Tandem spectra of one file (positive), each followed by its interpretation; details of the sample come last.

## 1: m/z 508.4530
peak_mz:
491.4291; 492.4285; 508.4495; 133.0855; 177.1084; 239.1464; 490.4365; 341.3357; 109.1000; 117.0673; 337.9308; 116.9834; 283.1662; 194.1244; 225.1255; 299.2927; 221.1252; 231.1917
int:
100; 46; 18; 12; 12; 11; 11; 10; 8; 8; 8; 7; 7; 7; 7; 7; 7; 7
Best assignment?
Tentative composition C28H62NO6+. This scan alone may not settle the call. Estimated probability 0.86. Observed at 515 s.
Peak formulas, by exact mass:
m/z 109.1000 C8H13+
m/z 117.0673 C9H9+
m/z 231.1917 C13H27O3+
m/z 239.1464 C10H23O6+
m/z 491.4291 C28H59O6+ (NH3 lost)
m/z 492.4285 C27H58NO6+ (CH4 lost)
m/z 508.4495 C28H62NO6+ (precursor)

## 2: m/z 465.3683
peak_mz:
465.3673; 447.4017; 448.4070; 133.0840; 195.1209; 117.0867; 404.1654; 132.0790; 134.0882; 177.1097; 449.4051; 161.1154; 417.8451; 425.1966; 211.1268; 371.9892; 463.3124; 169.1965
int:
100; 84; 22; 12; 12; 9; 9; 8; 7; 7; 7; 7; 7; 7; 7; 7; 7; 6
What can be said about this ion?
Tentative composition C30H50NaO2+. Another ion of the same compound would help confirm this. Some main peaks are unassigned, so the spectrum may be mixed. Observed at 516 s.

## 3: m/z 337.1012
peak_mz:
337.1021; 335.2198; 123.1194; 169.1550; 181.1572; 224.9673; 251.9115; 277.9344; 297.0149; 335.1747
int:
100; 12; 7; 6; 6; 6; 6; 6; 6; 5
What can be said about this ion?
Tentative composition C18H18NaO5+. Another ion of the same compound would help confirm this. Observed at 525 s.

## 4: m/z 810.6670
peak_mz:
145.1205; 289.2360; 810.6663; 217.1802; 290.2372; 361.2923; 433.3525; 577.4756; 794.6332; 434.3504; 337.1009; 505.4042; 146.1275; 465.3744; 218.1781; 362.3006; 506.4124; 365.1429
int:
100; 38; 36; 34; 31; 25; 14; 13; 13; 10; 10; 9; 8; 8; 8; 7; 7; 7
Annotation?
Tentative composition C44H92NO11+. Estimated probability 0.58. Observed at 528 s.
Peak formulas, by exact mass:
m/z 145.1205 C8H17O2+
m/z 217.1802 C12H25O3+
m/z 289.2360 C16H33O4+
m/z 361.2923 C20H41O5+
m/z 433.3525 C24H49O6+
m/z 465.3744 C25H53O7+
m/z 505.4042 C28H57O7+
m/z 794.6332 C43H88NO11+ (CH4 lost)
m/z 810.6663 C44H92NO11+ (precursor)
Possible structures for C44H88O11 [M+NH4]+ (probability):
C1CCOCCCCOCCCCOCCCCOCCCCOCCCCOCCCCOCCCCOCCCCOCCCCOCCCCOC1: 0.44
something else: 0.56

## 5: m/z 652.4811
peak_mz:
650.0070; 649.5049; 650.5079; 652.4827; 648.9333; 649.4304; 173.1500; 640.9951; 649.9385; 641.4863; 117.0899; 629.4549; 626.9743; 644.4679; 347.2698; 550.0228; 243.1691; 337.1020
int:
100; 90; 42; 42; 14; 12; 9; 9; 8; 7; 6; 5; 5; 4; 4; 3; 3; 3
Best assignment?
Tentative composition C35H67NNaO8+. Another ion of the same compound would help confirm this. Some main peaks are unassigned, so the spectrum may be mixed. Observed at 544 s.

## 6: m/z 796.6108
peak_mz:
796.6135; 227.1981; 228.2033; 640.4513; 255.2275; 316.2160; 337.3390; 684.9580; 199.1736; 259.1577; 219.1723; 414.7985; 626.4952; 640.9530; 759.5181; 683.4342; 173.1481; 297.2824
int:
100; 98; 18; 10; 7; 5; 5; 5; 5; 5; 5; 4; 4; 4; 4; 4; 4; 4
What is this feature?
[M+NH4]+ of C42H82O12; a weak lead is CCCCCCCCCCCC(=O)OCCOCCOCCOCCOCCOCCOCCOCCOCCOC(=O)CCCCCCCCCCC or something close to it. This scan alone may not settle the call. Estimated probability 0.52. Observed at 548 s.
Peak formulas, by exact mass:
m/z 219.1723 C15H23O+
m/z 227.1981 C14H27O2+
m/z 255.2275 C16H31O2+
m/z 796.6135 C42H86NO12+ (precursor)
Possible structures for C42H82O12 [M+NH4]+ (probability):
CCCCCCCCCCCC(=O)OCCOCCOCCOCCOCCOCCOCCOCCOCCOC(=O)CCCCCCCCCCC: 0.52
CCCCCCCCCCCCCC(=O)OCCOCCOCCOCCOCCOCCOCCOCCOCCOC(=O)CCCCCCCCC (in silico): 0.03
something else: 0.45

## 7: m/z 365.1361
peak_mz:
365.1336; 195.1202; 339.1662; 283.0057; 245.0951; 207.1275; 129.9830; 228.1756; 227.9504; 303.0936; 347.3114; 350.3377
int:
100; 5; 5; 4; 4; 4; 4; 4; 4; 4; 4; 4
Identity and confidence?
Ion formula C20H22NaO5+; adduct and structure open. Another ion of the same compound would help confirm this. Observed at 551 s.

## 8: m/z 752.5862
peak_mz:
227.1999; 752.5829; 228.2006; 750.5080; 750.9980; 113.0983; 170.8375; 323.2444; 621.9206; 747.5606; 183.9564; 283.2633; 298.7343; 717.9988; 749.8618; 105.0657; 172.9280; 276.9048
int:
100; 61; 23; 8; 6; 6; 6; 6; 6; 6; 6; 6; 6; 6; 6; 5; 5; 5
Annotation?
Likely CCCCCCCCCCCC(=O)OCCOCCOCCOCCOCCOCCOCCOCCOC(=O)CCCCCCCCCCC or a close isomer (C40H78O11, [M+NH4]+). Class: Glycerolipids. This scan alone may not settle the call. Estimated probability 0.73. Observed at 551 s.
Peak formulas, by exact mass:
m/z 227.1999 C14H27O2+
m/z 283.2633 C18H35O2+
m/z 752.5829 C40H82NO11+ (precursor)
Possible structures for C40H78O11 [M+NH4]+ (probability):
CCCCCCCCCCCC(=O)OCCOCCOCCOCCOCCOCCOCCOCCOC(=O)CCCCCCCCCCC: 0.73
something else: 0.27

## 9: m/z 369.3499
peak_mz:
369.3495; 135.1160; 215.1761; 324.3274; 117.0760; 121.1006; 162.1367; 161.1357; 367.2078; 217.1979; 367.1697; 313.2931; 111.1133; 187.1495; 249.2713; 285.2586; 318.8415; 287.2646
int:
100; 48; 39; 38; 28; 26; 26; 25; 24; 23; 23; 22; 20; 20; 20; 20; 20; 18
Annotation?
Tentative composition C27H45+. This scan alone may not settle the call. Observed at 583 s.

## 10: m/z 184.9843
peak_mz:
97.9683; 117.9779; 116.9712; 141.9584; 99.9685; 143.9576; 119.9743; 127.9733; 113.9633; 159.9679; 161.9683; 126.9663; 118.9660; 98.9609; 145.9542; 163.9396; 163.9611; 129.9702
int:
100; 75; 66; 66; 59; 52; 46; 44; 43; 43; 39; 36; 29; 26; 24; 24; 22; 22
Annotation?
Likely inorganic or metal-containing ion. This scan alone may not settle the call. Estimated probability 0.75. Observed at 596 s.

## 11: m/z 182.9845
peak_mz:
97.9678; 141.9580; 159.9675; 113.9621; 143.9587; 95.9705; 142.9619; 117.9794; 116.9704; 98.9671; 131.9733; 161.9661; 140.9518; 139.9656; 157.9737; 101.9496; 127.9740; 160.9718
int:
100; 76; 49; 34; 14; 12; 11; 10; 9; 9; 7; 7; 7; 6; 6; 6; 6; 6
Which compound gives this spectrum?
Likely inorganic or metal-containing ion. Estimated probability 0.80. Observed at 597 s.

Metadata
Organism: Homo sapiens
Instrument: maXis
Material: skin swab
Dataset: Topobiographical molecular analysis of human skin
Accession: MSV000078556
